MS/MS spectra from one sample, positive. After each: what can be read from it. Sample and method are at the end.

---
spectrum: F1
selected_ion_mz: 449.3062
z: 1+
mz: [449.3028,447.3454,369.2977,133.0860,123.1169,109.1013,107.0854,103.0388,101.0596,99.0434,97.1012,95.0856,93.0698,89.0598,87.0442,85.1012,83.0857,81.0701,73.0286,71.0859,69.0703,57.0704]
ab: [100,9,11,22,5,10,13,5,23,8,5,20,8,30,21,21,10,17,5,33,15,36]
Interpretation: Small ions: 123.1169 C9H15+, 109.1013 C8H13+, 107.0854 C8H11+, 103.0388 C4H7O3+, 97.1012 C7H13+, 95.0856 C7H11+, 93.0698 C7H9+, 89.0598 C4H9O2+, 87.0442 C4H7O2+, 85.1012 C6H13+, 83.0857 C6H11+, 81.0701 C6H9+, 73.0286 C3H5O2+, 71.0859 C5H11+, 69.0703 C5H9+, 57.0704 C4H9+. Observed at 304 s.

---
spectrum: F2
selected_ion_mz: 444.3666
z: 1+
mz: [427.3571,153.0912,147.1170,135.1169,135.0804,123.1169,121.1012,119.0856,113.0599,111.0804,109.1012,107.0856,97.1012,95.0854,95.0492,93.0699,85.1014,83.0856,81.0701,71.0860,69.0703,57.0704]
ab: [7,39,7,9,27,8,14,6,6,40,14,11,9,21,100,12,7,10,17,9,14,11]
ann: [null,"C9H13O2+","C11H15+","C10H15+","C9H11O+","C9H15+","C9H13+","C9H11+","C6H9O2+","C7H11O+","C8H13+","C8H11+","C7H13+","C7H11+","C6H7O+","C7H9+","C6H13+","C6H11+","C6H9+","C5H11+","C5H9+","C4H9+"]
Interpretation: Ion formula probably C25H50NO5+. (p = 0.69). Observed at 321 s.

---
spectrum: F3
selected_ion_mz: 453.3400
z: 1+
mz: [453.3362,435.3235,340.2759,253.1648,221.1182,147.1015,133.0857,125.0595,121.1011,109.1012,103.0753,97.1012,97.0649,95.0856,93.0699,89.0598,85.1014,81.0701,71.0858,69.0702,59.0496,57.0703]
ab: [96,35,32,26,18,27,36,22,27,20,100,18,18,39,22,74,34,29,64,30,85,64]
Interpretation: Small ions: 121.1011 C9H13+, 109.1012 C8H13+, 97.1012 C7H13+, 95.0856 C7H11+, 93.0699 C7H9+, 89.0598 C4H9O2+, 85.1014 C6H13+, 81.0701 C6H9+, 71.0858 C5H11+, 69.0702 C5H9+, 59.0496 C3H7O+, 57.0703 C4H9+. Formula candidates: C23H49O8+ 0.24. Observed at 312 s.

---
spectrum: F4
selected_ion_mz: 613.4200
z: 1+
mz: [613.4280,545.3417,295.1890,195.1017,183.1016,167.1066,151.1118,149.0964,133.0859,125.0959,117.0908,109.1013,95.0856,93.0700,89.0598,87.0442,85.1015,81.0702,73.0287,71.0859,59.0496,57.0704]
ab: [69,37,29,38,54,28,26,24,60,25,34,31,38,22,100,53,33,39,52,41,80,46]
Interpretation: Small ions: 109.1013 C8H13+, 95.0856 C7H11+, 93.0700 C7H9+, 89.0598 C4H9O2+, 87.0442 C4H7O2+, 85.1015 C6H13+, 81.0702 C6H9+, 73.0287 C3H5O2+, 71.0859 C5H11+, 59.0496 C3H7O+, 57.0704 C4H9+. Formula candidates: C34H62O7P+ 0.19. Observed at 320 s.

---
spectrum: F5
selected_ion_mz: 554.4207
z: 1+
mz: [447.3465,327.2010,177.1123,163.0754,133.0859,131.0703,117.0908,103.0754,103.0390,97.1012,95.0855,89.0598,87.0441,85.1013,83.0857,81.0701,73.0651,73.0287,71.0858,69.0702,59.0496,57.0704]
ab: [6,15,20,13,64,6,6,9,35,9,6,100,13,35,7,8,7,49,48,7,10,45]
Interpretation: Small ions: 103.0390 C4H7O3+, 97.1012 C7H13+, 95.0855 C7H11+, 89.0598 C4H9O2+, 87.0441 C4H7O2+, 85.1013 C6H13+, 83.0857 C6H11+, 81.0701 C6H9+, 73.0651 C4H9O+, 73.0287 C3H5O2+, 71.0858 C5H11+, 69.0702 C5H9+, 59.0496 C3H7O+, 57.0704 C4H9+. Observed at 303 s.

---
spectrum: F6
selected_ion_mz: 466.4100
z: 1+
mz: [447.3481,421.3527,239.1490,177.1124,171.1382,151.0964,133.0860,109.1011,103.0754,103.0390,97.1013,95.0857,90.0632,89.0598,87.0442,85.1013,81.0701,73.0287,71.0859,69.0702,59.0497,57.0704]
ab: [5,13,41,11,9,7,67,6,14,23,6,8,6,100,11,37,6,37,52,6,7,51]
ann: [null,"C23H49O6+ loss of C2H7N","C10H23O6+",null,"C10H19O2+","C6H15O4+",null,"C8H13+","C5H11O2+","C4H7O3+","C7H13+","C7H11+",null,null,"C4H7O2+","C6H13+","C6H9+","C3H5O2+","C5H11+","C5H9+","C3H7O+","C4H9+"]
Interpretation: Ion C25H56NO6+, likely [M+NH4]+ of C25H52O6; structure open. (p = 0.90). Observed at 304 s.
Structure candidates for C25H52O6 [M+NH4]+, most likely first: CCCCCCCCCCCCCCCOCCOCCOCCOCCOCCO: 0.43; something else: 0.57

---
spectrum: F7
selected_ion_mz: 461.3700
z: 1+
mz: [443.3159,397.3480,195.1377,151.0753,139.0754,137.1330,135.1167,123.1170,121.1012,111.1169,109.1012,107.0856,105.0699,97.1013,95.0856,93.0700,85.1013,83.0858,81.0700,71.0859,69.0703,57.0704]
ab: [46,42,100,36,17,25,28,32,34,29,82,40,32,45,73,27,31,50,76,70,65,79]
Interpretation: Small ions: 137.1330 C10H17+, 135.1167 C10H15+, 123.1170 C9H15+, 121.1012 C9H13+, 111.1169 C8H15+, 109.1012 C8H13+, 107.0856 C8H11+, 105.0699 C8H9+, 97.1013 C7H13+, 95.0856 C7H11+, 93.0700 C7H9+, 85.1013 C6H13+, 83.0858 C6H11+, 81.0700 C6H9+, 71.0859 C5H11+, 69.0703 C5H9+, 57.0704 C4H9+. Formula candidates: C23H49N4O5+ 0.20. Observed at 316 s.

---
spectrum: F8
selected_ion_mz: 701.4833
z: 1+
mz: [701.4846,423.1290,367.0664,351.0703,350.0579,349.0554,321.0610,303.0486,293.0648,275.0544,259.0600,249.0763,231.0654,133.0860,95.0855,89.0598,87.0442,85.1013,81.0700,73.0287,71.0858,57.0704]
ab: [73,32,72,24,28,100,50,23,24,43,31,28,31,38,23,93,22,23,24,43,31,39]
ann: ["C36H70NaO11+ precursor",null,null,null,null,null,null,null,null,null,null,"C13H13O5+","C13H11O4+","C6H13O3+","C7H11+","C4H9O2+","C4H7O2+","C6H13+","C6H9+","C3H5O2+","C5H11+","C4H9+"]
Interpretation: Ion formula probably C36H70NaO11+. Another ion of the same compound would help confirm this. (p = 0.67). Observed at 318 s.

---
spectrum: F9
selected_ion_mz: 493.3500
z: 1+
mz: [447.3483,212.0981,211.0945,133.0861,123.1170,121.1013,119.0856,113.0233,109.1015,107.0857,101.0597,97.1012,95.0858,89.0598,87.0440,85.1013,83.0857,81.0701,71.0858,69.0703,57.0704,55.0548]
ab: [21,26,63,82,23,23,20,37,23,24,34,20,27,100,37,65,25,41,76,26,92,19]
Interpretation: Small ions: 123.1170 C9H15+, 121.1013 C9H13+, 119.0856 C9H11+, 113.0233 C5H5O3+, 109.1015 C8H13+, 107.0857 C8H11+, 97.1012 C7H13+, 95.0858 C7H11+, 89.0598 C4H9O2+, 87.0440 C4H7O2+, 85.1013 C6H13+, 83.0857 C6H11+, 81.0701 C6H9+, 71.0858 C5H11+, 69.0703 C5H9+, 57.0704 C4H9+, 55.0548 C4H7+. Formula candidates: C29H49O6+ 0.46. Observed at 298 s.

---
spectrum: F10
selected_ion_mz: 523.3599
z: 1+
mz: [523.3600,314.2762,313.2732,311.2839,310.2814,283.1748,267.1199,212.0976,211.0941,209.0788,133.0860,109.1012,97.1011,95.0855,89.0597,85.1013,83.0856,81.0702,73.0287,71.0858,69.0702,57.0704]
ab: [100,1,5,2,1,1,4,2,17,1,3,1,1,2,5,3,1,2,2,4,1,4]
ann: ["C28H52NaO7+ precursor",null,"C19H37O3+",null,null,"C12H27O7+","C12H20NaO5+",null,"C9H16NaO4+","C9H14NaO4+",null,"C8H13+","C7H13+","C7H11+",null,"C6H13+","C6H11+","C6H9+","C3H5O2+","C5H11+","C5H9+","C4H9+"]
Interpretation: Ion formula probably C28H52NaO7+. Observed at 320 s.

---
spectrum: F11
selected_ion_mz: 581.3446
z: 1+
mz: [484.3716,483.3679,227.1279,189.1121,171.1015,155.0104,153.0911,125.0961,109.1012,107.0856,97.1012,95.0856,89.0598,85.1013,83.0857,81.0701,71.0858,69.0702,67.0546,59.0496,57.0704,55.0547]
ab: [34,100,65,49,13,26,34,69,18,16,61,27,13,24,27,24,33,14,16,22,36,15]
ann: [null,"C28H51O6+ loss of H3PO4","C12H19O4+","C9H17O4+","C9H15O3+","C3H8O5P+","C9H13O2+","C8H13O+","C8H13+","C8H11+","C7H13+","C7H11+","C4H9O2+","C6H13+","C6H11+","C6H9+","C5H11+","C5H9+","C5H7+","C3H7O+","C4H9+","C4H7+"]
Interpretation: Probably PA 25:1;O2, C28H53O10P, as [M+H]+. (p = 0.85). Observed at 299 s.

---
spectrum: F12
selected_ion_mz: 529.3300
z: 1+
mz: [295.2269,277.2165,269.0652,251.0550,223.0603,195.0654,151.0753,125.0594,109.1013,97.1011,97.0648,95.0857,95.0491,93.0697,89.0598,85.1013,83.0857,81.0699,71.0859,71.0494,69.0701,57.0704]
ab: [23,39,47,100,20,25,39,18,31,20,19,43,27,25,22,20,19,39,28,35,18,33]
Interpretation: Small ions: 109.1013 C8H13+, 97.1011 C7H13+, 95.0857 C7H11+, 93.0697 C7H9+, 89.0598 C4H9O2+, 85.1013 C6H13+, 83.0857 C6H11+, 81.0699 C6H9+, 71.0859 C5H11+, 69.0701 C5H9+, 57.0704 C4H9+. Formula candidates: C28H50O7P+ 0.22. Observed at 321 s.

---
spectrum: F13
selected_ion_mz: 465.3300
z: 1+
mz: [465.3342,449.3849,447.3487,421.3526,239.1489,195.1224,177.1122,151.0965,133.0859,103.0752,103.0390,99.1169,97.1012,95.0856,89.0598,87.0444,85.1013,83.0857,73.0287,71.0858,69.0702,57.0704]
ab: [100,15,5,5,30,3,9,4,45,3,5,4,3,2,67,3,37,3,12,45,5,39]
ann: ["C29H46NaO3+ precursor",null,null,null,null,null,null,null,null,null,"C4H7O3+","C7H15+","C7H13+",null,null,null,"C6H13+","C6H11+","C3H5O2+","C5H11+","C5H9+","C4H9+"]
Interpretation: Ion formula probably C29H46NaO3+. Another ion of the same compound would help confirm this. (p = 0.53). Observed at 300 s.

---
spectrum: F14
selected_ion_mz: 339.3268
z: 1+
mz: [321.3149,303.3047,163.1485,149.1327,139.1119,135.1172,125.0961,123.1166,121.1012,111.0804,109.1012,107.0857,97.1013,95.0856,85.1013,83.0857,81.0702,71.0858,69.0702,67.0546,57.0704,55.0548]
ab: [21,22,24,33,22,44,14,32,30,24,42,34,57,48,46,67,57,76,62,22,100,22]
ann: ["C22H41O+ loss of H2O","C22H39+ loss of 2 H2O","C12H19+","C11H17+","C9H15O+","C10H15+","C8H13O+","C9H15+","C9H13+","C7H11O+","C8H13+","C8H11+","C7H13+","C7H11+","C6H13+","C6H11+","C6H9+","C5H11+","C5H9+","C5H7+","C4H9+","C4H7+"]
Interpretation: [M+H-H2O]+ of C22H44O3; a weak lead is 8-hydroxydocosanoic acid, CCCCCCCCCCCCCCC(O)CCCCCCC(=O)O or something close to it. (p = 0.51). Observed at 314 s.

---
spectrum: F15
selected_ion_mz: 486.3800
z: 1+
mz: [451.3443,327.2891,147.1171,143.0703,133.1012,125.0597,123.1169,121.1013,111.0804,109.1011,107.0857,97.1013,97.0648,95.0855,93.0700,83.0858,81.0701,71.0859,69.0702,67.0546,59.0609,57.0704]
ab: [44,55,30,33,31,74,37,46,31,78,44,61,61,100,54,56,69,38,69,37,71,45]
ann: ["C27H47O5+ loss of H2O + NH3","C20H39O3+","C11H15+","C7H11O3+","C10H13+","C7H9O2+","C9H15+","C9H13+","C7H11O+","C8H13+","C8H11+","C7H13+","C6H9O+","C7H11+","C7H9+","C6H11+","C6H9+","C5H11+","C5H9+","C5H7+",null,"C4H9+"]
Interpretation: Ion formula probably C27H52NO6+. (p = 0.59). Observed at 307 s.

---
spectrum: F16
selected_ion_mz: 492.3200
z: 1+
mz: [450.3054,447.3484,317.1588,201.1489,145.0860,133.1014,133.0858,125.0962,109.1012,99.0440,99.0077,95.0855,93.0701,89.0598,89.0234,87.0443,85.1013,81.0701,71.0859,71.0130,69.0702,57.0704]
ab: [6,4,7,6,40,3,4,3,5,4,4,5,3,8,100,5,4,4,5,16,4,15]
ann: ["C22H44NO8+ loss of C2H2O",null,"C15H25O7+","C11H21O3+","C7H13O3+",null,"C6H13O3+",null,"C8H13+","C5H7O2+","C4H3O3+","C7H11+",null,"C4H9O2+","C3H5O3+","C4H7O2+",null,"C6H9+","C5H11+","C3H3O2+",null,"C4H9+"]
Interpretation: Ion formula probably C24H46NO9+. A better scan would help confirm this. (p = 0.69). Observed at 306 s.

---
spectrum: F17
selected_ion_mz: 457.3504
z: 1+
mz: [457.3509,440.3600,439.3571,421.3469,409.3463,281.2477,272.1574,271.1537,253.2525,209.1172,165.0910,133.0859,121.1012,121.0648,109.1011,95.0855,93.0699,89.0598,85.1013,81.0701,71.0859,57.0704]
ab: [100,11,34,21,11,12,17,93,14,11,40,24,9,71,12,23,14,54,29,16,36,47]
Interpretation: Precursor loses CH4S to 409.3463. Small ions: 121.1012 C9H13+, 109.1011 C8H13+, 95.0855 C7H11+, 93.0699 C7H9+, 89.0598 C4H9O2+, 85.1013 C6H13+, 81.0701 C6H9+, 71.0859 C5H11+, 57.0704 C4H9+. Formula candidates: C26H49O6+ 0.15. Observed at 302 s.

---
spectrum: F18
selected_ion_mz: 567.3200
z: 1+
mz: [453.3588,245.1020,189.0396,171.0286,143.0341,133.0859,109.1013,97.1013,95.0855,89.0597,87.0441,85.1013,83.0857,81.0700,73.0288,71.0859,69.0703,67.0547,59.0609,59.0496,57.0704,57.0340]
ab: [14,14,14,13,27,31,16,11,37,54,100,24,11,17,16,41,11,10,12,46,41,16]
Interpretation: Small ions: 109.1013 C8H13+, 97.1013 C7H13+, 95.0855 C7H11+, 89.0597 C4H9O2+, 87.0441 C4H7O2+, 85.1013 C6H13+, 83.0857 C6H11+, 81.0700 C6H9+, 73.0288 C3H5O2+, 71.0859 C5H11+, 69.0703 C5H9+, 67.0547 C5H7+, 59.0609 C2H7N2+, 59.0496 C3H7O+, 57.0704 C4H9+, 57.0340 C3H5O+. Observed at 312 s.

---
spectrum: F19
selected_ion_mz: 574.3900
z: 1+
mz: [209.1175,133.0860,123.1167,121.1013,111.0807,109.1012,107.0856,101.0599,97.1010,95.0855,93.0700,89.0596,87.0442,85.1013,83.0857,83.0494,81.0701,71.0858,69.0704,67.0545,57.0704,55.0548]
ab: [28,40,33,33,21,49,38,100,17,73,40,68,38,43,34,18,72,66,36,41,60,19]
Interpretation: Small ions: 123.1167 C9H15+, 121.1013 C9H13+, 109.1012 C8H13+, 107.0856 C8H11+, 97.1010 C7H13+, 95.0855 C7H11+, 93.0700 C7H9+, 89.0596 C4H9O2+, 87.0442 C4H7O2+, 85.1013 C6H13+, 83.0857 C6H11+, 81.0701 C6H9+, 71.0858 C5H11+, 69.0704 C5H9+, 67.0545 C5H7+, 57.0704 C4H9+, 55.0548 C4H7+. Observed at 314 s.

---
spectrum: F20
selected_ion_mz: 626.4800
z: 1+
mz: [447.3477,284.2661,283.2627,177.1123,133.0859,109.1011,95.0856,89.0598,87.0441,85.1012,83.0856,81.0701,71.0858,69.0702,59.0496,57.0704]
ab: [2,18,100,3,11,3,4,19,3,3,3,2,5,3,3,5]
ann: [null,null,"C18H35O2+",null,"C6H13O3+",null,"C7H11+","C4H9O2+",null,null,null,null,"C5H11+",null,null,"C4H9+"]
Interpretation: Ion formula probably C32H68NO10+. (p = 0.62). Observed at 314 s.
Structure candidates for C32H64O10 [M+NH4]+, most likely first: CCCCCCCCCCCCCCCC(=O)OCCOCCOCCOCCOCCOCCOCCOCCO: 0.49; something else: 0.51

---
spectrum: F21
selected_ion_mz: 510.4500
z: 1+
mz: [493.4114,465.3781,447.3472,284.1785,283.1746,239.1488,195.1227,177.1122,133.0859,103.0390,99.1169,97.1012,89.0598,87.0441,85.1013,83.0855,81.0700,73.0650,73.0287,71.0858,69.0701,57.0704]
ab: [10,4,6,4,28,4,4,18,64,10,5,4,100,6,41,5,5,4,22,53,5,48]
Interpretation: Small ions: 103.0390 C4H7O3+, 89.0598 C4H9O2+, 87.0441 C4H7O2+, 85.1013 C6H13+, 83.0855 C6H11+, 73.0287 C3H5O2+, 71.0858 C5H11+, 57.0704 C4H9+. Observed at 300 s.

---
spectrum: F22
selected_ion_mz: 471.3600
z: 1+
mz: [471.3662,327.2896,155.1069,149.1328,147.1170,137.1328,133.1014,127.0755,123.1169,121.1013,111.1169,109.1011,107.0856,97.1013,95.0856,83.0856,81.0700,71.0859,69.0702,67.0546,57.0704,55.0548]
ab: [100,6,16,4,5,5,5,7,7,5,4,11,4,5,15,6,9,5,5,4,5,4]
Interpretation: Small ions: 149.1328 C11H17+, 147.1170 C11H15+, 137.1328 C10H17+, 133.1014 C10H13+, 123.1169 C9H15+, 121.1013 C9H13+, 111.1169 C8H15+, 109.1011 C8H13+, 107.0856 C8H11+, 97.1013 C7H13+, 95.0856 C7H11+, 83.0856 C6H11+, 81.0700 C6H9+, 71.0859 C5H11+, 69.0702 C5H9+, 67.0546 C5H7+, 57.0704 C4H9+, 55.0548 C4H7+. Formula candidates: C26H51N2O3S+ 0.22; C27H52O4P+ 0.18; C29H47N2O3+ 0.11. Observed at 320 s.

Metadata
Source: Homo sapiens
MS platform: Q Exactive
Extract: ethanol-water (9:1)
Material: arm skin swab
Method: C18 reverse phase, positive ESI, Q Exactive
Time: day 5
Accession: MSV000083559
